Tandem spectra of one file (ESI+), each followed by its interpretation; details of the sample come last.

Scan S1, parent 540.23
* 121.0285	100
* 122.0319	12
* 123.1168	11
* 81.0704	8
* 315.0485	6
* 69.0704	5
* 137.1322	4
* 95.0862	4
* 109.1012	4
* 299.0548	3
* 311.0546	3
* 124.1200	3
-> Fragments with one fitting formula: 123.1168 C9H15+, 81.0704 C6H9+, 69.0704 C5H9+. Eluted at 294 s.

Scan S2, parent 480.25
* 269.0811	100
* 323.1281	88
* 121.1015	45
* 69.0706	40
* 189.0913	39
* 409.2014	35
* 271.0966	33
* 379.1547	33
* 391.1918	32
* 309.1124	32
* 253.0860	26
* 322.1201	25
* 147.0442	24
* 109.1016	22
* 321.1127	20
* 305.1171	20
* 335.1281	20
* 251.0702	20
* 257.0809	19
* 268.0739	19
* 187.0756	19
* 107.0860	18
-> Fragments with one fitting formula: 109.1016 C8H13+, 107.0860 C8H11+. Eluted at 294 s.

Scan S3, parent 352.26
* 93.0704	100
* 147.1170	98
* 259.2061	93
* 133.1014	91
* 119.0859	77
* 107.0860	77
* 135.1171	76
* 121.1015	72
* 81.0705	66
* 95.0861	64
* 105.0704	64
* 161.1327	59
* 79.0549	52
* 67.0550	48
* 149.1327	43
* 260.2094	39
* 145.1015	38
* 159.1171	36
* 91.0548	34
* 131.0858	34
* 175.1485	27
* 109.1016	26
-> Fragments with one fitting formula: 161.1327 C12H17+, 159.1171 C12H15+, 149.1327 C11H17+, 147.1170 C11H15+, 145.1015 C11H13+, 135.1171 C10H15+, 133.1014 C10H13+, 131.0858 C10H11+, 119.0859 C9H11+, 109.1016 C8H13+, 107.0860 C8H11+, 105.0704 C8H9+, 95.0861 C7H11+, 93.0704 C7H9+, 91.0548 C7H7+, 81.0705 C6H9+. Possible markers: 91.0548 (benzyl or tropylium). Eluted at 295 s.

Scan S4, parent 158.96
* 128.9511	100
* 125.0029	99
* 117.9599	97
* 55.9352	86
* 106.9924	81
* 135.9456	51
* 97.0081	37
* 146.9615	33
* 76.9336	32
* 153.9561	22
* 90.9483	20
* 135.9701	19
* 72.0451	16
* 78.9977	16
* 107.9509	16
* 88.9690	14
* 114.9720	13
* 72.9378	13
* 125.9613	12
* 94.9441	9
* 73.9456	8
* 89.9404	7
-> Reads as calcium adduct ion (CaC4H2NO2Na+). Confidence 0.69. Eluted at 295 s.

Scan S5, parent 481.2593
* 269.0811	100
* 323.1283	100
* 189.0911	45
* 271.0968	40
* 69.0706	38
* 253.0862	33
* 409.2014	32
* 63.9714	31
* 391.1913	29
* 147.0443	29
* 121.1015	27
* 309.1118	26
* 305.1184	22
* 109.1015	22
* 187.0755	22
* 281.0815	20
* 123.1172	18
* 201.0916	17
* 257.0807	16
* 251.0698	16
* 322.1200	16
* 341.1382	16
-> Fragments with one fitting formula: 123.1172 C9H15+, 109.1015 C8H13+. Eluted at 295 s.

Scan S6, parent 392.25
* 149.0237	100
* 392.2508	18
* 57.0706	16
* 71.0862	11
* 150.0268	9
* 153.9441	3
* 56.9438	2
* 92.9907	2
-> Ion formula probably C23H35O5+. What was isolated is the M+1 isotope of that ion. Confidence 0.71. Eluted at 296 s.

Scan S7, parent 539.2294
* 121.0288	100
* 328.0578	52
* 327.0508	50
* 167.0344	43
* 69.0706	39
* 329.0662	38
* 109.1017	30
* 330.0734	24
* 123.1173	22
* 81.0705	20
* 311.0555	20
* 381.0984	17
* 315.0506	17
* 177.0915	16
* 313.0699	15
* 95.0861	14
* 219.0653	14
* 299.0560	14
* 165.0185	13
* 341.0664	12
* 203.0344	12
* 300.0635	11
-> Fragments with one fitting formula: 123.1173 C9H15+, 109.1017 C8H13+, 95.0861 C7H11+, 81.0705 C6H9+. Eluted at 296 s.

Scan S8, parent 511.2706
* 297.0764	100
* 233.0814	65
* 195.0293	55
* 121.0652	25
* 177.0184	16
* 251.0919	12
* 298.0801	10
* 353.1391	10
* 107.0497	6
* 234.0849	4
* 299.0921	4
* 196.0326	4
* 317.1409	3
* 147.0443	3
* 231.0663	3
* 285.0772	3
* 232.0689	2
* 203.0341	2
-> Fragments with one fitting formula: 121.0652 C8H9O+, 107.0497 C7H7O+. Eluted at 296 s.

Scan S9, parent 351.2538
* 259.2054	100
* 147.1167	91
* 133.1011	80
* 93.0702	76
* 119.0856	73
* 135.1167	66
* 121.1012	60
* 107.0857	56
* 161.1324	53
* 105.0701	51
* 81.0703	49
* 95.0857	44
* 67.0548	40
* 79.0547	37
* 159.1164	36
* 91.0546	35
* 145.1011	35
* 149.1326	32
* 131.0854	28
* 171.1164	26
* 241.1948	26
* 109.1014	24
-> Fragments with one fitting formula: 161.1324 C12H17+, 149.1326 C11H17+, 147.1167 C11H15+, 145.1011 C11H13+, 135.1167 C10H15+, 133.1011 C10H13+, 131.0854 C10H11+, 119.0856 C9H11+, 109.1014 C8H13+, 107.0857 C8H11+, 105.0701 C8H9+, 95.0857 C7H11+, 93.0702 C7H9+, 91.0546 C7H7+, 81.0703 C6H9+, 79.0547 C6H7+, 67.0548 C5H7+. Possible markers: 91.0546 (benzyl or tropylium). Eluted at 297 s.

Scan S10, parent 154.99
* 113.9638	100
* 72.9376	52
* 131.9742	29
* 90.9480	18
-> Likely inorganic or metal-containing ion. Confidence 0.80. Eluted at 297 s.

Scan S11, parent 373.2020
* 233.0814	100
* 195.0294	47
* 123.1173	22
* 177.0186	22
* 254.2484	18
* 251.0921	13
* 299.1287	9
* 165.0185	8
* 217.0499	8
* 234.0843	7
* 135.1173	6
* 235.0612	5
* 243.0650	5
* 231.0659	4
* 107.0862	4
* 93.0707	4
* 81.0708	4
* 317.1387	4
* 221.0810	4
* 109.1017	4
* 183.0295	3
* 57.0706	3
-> Fragments with one fitting formula: 135.1173 C10H15+, 123.1173 C9H15+. Eluted at 298 s.

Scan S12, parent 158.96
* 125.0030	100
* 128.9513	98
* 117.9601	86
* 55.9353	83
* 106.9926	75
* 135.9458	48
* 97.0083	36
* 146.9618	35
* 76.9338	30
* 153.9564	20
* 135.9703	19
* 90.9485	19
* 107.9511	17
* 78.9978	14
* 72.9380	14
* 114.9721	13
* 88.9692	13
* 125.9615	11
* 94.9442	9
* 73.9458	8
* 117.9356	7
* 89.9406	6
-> Reads as calcium adduct ion (CaC4H2NO2Na+). Confidence 0.69. Eluted at 298 s.

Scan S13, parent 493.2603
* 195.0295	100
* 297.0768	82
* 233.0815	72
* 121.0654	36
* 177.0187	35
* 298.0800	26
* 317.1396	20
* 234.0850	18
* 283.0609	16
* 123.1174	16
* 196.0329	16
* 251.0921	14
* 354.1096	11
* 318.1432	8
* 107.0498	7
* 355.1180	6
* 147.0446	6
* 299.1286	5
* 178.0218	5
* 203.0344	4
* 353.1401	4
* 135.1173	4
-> Fragments with one fitting formula: 123.1174 C9H15+, 121.0654 C8H9O+, 107.0498 C7H7O+. Eluted at 299 s.

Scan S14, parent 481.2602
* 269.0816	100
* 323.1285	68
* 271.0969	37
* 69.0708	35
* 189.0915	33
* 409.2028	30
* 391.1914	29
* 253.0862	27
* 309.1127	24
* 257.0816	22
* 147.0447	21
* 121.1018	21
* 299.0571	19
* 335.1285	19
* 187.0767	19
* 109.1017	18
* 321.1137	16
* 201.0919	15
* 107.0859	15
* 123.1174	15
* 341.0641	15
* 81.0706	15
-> Fragments with one fitting formula: 123.1174 C9H15+, 109.1017 C8H13+, 107.0859 C8H11+. Eluted at 299 s.

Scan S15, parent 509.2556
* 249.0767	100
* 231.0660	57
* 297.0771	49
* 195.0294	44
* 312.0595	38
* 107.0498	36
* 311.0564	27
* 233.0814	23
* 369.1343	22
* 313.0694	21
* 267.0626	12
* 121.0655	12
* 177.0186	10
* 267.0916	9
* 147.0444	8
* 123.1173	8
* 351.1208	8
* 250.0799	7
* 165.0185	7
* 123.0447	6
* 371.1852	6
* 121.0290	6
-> Fragments with one fitting formula: 123.1173 C9H15+, 123.0447 C7H7O2+, 121.0655 C8H9O+, 107.0498 C7H7O+. Eluted at 299 s.

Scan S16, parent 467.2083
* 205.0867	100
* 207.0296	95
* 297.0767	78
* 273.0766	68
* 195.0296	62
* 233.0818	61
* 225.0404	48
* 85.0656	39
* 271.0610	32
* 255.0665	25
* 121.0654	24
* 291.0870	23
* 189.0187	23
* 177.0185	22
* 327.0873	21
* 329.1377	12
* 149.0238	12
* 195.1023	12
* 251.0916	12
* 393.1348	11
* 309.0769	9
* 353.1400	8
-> Fragments with one fitting formula: 121.0654 C8H9O+. Eluted at 300 s.

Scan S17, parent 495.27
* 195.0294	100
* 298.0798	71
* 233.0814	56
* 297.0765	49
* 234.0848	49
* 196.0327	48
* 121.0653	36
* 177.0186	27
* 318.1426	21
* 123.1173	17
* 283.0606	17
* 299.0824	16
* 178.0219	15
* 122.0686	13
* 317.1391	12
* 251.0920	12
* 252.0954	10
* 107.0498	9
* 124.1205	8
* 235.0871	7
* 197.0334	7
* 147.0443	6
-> Fragments with one fitting formula: 123.1173 C9H15+, 121.0653 C8H9O+, 107.0498 C7H7O+. Eluted at 300 s.

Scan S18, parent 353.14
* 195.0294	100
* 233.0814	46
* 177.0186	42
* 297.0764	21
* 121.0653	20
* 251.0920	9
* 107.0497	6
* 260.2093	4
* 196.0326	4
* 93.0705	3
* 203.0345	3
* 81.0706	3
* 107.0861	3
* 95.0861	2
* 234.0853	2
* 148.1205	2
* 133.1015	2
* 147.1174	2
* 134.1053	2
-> Fragments with one fitting formula: 121.0653 C8H9O+, 107.0497 C7H7O+. Eluted at 300 s.

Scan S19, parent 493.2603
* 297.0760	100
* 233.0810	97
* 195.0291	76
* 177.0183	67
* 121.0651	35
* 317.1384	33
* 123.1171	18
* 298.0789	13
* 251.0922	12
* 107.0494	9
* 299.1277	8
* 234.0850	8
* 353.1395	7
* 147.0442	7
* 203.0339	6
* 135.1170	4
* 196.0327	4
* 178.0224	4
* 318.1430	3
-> Fragments with one fitting formula: 123.1171 C9H15+, 121.0651 C8H9O+, 107.0494 C7H7O+. Eluted at 300 s.

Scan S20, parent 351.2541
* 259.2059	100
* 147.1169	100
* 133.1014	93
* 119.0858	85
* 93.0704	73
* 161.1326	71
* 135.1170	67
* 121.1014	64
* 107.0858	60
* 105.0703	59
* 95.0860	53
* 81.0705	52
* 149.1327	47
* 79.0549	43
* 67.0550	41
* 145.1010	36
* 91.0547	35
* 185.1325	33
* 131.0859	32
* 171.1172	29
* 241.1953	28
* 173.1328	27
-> Fragments with one fitting formula: 173.1328 C13H17+, 161.1326 C12H17+, 149.1327 C11H17+, 147.1169 C11H15+, 145.1010 C11H13+, 135.1170 C10H15+, 133.1014 C10H13+, 131.0859 C10H11+, 119.0858 C9H11+, 107.0858 C8H11+, 105.0703 C8H9+, 95.0860 C7H11+, 93.0704 C7H9+, 91.0547 C7H7+, 81.0705 C6H9+, 79.0549 C6H7+. Possible markers: 91.0547 (benzyl or tropylium). Eluted at 300 s.

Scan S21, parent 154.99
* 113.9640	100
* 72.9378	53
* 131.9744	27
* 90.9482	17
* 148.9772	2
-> Likely inorganic or metal-containing ion. Confidence 0.80. Eluted at 300 s.

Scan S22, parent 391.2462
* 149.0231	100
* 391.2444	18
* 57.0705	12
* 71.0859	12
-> Fragments with one fitting formula: 149.0231 C8H5O3+, 71.0859 C5H11+, 57.0705 C4H9+. Possible markers: 149.0231 (phthalate). Eluted at 301 s.

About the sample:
Sample origin: Euphorbiaceae
Acquired on: Q-Exactive Plus
Study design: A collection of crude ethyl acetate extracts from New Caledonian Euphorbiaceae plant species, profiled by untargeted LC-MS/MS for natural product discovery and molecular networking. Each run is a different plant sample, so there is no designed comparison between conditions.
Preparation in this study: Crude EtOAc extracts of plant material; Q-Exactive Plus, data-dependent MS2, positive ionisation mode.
Setting: New Caledonia
Method: Q-Exactive Plus, ddMS2, positive mode
Material: plant crude extract
Extract: ethyl acetate
Title: New Caledonian Euphorbiaceae part1
MassIVE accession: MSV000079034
